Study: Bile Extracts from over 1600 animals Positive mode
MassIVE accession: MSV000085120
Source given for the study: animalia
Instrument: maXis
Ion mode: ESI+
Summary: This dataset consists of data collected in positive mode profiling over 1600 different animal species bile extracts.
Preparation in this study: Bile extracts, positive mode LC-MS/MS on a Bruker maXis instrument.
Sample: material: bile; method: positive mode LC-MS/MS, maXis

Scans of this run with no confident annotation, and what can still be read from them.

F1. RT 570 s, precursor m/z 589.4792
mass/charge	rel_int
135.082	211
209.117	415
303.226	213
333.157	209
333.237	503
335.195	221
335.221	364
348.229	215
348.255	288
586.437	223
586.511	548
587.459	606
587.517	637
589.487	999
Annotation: Ion formula probably C37H65O5+. Another ion of the same compound would help confirm this. Much of the strong signal is not assigned to this ion.

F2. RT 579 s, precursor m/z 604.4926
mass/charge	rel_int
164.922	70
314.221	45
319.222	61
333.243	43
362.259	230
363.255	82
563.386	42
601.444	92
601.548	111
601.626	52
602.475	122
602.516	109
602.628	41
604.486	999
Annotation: Ion formula probably C37H66NO5+. A better scan would help confirm this.

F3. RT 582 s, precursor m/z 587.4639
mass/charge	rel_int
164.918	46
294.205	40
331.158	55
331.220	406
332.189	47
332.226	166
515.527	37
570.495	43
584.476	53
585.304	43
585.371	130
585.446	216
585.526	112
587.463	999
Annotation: Ion formula probably C35H64NaO5+. A better scan would help confirm this.

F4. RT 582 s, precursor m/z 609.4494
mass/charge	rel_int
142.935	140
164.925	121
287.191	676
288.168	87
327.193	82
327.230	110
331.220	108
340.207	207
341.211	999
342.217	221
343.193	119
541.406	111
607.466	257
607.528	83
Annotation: Ion formula probably C39H61O5+.

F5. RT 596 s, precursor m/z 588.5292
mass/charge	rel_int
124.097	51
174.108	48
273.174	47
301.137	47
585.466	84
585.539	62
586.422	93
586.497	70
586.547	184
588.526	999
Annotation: The ion is C36H71NNaO3+. Another ion of the same compound would help confirm this.

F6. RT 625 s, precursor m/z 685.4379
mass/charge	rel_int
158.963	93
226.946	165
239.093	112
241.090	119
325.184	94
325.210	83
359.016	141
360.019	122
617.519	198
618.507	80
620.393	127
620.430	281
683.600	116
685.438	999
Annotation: Likely siloxane background ion. A better scan would help confirm this. Estimated probability 0.92.

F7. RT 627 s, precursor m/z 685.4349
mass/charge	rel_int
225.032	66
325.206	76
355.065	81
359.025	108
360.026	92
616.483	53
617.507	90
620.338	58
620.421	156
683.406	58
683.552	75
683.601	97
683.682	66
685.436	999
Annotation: Likely siloxane background ion. A better scan would help confirm this. Estimated probability 0.93.

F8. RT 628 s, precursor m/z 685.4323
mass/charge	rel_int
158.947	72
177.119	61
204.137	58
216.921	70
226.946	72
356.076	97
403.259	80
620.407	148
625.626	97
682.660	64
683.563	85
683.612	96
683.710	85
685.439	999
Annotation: Likely siloxane background ion. A better scan would help confirm this. Estimated probability 0.93.

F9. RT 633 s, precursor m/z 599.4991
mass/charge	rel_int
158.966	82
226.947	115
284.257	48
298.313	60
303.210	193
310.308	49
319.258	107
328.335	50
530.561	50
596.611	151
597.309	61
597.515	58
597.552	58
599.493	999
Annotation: Ion formula probably C37H68NaO4+. A better scan would help confirm this.

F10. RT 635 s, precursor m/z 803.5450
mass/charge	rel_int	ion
184.075	59
187.035	95	C9H8NaO3+
226.956	103
301.137	110
413.261	999	C24H38NaO4+
414.264	287
418.247	83
639.513	68
639.548	117
640.536	76
734.582	98
734.627	190
735.626	149
803.547	63	C48H76NaO8+ precursor
Annotation: Ion formula probably C48H76NaO8+. A better scan would help confirm this. Estimated probability 0.82.

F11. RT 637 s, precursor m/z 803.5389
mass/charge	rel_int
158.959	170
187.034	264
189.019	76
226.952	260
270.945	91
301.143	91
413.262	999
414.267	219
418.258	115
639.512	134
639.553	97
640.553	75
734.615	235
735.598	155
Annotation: Ion formula probably C48H76NaO8+.

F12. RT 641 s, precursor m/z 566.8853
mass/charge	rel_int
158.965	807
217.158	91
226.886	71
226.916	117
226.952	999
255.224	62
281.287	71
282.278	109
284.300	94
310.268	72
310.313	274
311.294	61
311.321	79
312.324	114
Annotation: Probably not a sample metabolite as such: salt cluster ion, C8H8O16Na9+. Estimated probability 0.57.

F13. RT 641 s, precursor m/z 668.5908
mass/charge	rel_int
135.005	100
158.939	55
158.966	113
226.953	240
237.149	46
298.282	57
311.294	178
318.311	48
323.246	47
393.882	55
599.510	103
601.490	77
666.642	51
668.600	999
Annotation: Ion formula probably C42H79NNaO3+. Another ion of the same compound would help confirm this.

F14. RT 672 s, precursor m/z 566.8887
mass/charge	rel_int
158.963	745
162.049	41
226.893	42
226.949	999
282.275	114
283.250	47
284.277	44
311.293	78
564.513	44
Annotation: Probably not a sample metabolite as such: salt cluster ion, C8O8F12Na5+. Estimated probability 0.86.

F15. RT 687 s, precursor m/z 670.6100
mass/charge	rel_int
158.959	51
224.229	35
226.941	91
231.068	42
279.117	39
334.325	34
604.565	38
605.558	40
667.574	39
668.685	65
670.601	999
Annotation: Likely inorganic or metal-containing ion. A better scan would help confirm this. Estimated probability 0.78.

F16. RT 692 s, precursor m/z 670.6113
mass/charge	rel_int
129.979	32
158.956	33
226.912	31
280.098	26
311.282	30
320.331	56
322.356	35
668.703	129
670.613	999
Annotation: Ion formula probably C42H81NNaO3+. Another ion of the same compound would help confirm this.

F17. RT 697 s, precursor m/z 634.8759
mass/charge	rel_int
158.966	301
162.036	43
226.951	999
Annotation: Likely inorganic or metal-containing ion. Estimated probability 0.80.

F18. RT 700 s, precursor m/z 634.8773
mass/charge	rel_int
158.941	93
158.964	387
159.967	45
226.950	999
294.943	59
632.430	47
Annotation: Likely inorganic or metal-containing ion. Estimated probability 0.80.

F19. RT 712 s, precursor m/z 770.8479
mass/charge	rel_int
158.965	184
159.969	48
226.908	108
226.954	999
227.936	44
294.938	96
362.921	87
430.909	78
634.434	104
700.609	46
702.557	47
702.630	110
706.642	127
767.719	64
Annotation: Probably not a sample metabolite as such: salt cluster ion, C11H7O18F6Na10+. Estimated probability 0.90.

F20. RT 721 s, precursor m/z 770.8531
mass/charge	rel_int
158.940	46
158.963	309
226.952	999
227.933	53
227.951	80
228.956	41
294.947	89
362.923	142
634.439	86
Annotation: Probably not a sample metabolite as such: salt cluster ion, C11H7O18F6Na10+. Estimated probability 0.90.

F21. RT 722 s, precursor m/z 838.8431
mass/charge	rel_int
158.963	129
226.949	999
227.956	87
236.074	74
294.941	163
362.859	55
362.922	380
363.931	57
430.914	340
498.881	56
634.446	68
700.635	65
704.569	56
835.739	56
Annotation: Probably not a sample metabolite as such: salt cluster ion, C12H8O20F6Na11+. Estimated probability 0.89.

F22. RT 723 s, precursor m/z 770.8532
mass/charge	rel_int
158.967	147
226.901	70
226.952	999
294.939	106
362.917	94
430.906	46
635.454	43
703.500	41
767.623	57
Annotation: Probably not a sample metabolite as such: salt cluster ion, C11H7O18F6Na10+. Estimated probability 0.90.

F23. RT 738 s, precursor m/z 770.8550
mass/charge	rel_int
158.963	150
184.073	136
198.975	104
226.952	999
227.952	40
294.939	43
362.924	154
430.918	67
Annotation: Probably not a sample metabolite as such: salt cluster ion, C11H7O18F6Na10+. Estimated probability 0.90.
